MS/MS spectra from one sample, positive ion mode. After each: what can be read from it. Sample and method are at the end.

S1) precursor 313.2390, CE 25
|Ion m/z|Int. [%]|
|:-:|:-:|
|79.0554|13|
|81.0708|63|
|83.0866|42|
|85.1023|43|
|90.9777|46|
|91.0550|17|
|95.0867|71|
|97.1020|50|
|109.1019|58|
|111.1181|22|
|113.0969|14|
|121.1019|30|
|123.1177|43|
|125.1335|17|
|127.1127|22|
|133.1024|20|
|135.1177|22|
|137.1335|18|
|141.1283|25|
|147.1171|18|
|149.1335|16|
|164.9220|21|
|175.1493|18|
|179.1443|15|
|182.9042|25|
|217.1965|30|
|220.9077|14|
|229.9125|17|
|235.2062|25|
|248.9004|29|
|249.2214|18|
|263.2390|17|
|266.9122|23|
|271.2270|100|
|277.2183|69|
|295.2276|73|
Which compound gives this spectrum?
Composition C18H33O4+; not identified further. Confidence 0.97. The spectrum may be mixed. RT 21.7 min.
Peak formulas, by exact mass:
- 277.2183: C18H29O2+
- 217.1965: C16H25+
- 179.1443: C12H19O+
- 149.1335: C11H17+
- 147.1171: C11H15+
- 141.1283: C9H17O+
- 137.1335: C10H17+
- 135.1177: C10H15+
- 133.1024: C10H13+
- 127.1127: C8H15O+
- 125.1335: C9H17+
- 123.1177: C9H15+
- 121.1019: C9H13+
- 113.0969: C7H13O+
- 111.1181: C8H15+
- 109.1019: C8H13+
- 97.1020: C7H13+
- 95.0867: C7H11+
- 91.0550: C7H7+
- 85.1023: C6H13+
- 83.0866: C6H11+
- 81.0708: C6H9+
- 79.0554: C6H7+

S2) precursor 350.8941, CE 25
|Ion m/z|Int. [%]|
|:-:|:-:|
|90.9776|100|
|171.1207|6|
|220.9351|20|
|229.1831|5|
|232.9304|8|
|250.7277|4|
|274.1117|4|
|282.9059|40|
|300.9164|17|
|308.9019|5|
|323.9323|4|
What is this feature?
Likely inorganic or metal-containing ion. Confidence 0.80. RT 22.2 min.

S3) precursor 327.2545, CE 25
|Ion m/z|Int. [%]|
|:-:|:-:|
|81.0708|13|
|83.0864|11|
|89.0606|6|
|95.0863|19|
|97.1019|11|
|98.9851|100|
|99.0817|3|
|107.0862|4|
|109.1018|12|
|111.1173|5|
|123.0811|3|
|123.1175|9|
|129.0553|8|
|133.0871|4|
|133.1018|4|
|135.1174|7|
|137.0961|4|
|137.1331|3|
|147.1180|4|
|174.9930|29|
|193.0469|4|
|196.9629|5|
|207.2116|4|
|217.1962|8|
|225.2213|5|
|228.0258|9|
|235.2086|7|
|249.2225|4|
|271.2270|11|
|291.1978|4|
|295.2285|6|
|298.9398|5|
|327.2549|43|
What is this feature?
Composition C19H35O4+; not identified further. A better scan would help confirm this. The spectrum may be mixed. RT 22.2 min.

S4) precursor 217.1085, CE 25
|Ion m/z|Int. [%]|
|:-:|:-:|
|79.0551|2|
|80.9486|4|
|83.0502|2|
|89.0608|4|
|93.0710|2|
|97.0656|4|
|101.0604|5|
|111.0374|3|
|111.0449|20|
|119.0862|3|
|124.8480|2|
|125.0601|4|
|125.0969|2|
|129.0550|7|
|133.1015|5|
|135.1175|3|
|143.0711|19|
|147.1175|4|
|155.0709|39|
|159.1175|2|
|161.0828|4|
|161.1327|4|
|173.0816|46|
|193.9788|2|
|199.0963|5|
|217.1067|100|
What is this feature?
Small ions: 147.1175 C11H15+, 143.0711 C7H11O3+, 111.0449 C6H7O2+, 101.0604 C5H9O2+, 97.0656 C6H9O+, 93.0710 C7H9+, 89.0608 C4H9O2+. RT 22.3 min.

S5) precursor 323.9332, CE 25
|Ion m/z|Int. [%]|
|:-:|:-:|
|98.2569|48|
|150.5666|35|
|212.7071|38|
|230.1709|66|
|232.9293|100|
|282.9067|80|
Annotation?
Likely inorganic or metal-containing ion. A better scan would help confirm this. Confidence 0.78. RT 22.3 min.

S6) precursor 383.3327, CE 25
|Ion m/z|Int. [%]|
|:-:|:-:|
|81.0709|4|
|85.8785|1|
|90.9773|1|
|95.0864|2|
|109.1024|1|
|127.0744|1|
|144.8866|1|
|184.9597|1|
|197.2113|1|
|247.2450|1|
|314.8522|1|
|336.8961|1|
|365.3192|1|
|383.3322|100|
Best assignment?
Tentative composition C27H43O+. RT 22.3 min.

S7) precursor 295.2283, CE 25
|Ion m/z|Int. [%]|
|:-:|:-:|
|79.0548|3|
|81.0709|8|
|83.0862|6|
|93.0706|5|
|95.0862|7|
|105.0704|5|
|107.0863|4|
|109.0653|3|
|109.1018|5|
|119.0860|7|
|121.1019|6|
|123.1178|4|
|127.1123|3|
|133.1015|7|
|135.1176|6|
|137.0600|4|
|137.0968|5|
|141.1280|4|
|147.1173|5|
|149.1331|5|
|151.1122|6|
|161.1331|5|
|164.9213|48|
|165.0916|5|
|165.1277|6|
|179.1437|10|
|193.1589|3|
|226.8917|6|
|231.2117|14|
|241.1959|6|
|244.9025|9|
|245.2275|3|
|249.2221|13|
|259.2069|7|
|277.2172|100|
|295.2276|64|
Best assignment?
Likely formula C18H30O3 ([M+H]+, ion C18H31O3+). RT 22.4 min.

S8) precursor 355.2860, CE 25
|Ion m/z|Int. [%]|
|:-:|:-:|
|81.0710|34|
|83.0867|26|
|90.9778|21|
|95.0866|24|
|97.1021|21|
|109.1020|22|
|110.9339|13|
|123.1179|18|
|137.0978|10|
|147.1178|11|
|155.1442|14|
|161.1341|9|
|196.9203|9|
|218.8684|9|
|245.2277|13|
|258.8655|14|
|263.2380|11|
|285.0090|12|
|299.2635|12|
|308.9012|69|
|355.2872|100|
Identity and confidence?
Composition C21H39O4+; not identified further. A better scan would help confirm this. Confidence 0.97. RT 22.4 min.
Peak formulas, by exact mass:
- 355.2872: C21H39O4+ (precursor)
- 245.2277: C18H29+
- 161.1341: C12H17+
- 155.1442: C10H19O+
- 147.1178: C11H15+
- 137.0978: C9H13O+
- 123.1179: C9H15+
- 109.1020: C8H13+
- 97.1021: C7H13+
- 95.0866: C7H11+
- 83.0867: C6H11+
- 81.0710: C6H9+

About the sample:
Organism or sample type: Mus musculus
MS platform: Thermo Q Exactive Plus Orbitrap
Time: 16 weeks
Method: positive mode, reversed phase C18
Treatment: high-fat diet
Genotype: wild type
Material: liver
Sample: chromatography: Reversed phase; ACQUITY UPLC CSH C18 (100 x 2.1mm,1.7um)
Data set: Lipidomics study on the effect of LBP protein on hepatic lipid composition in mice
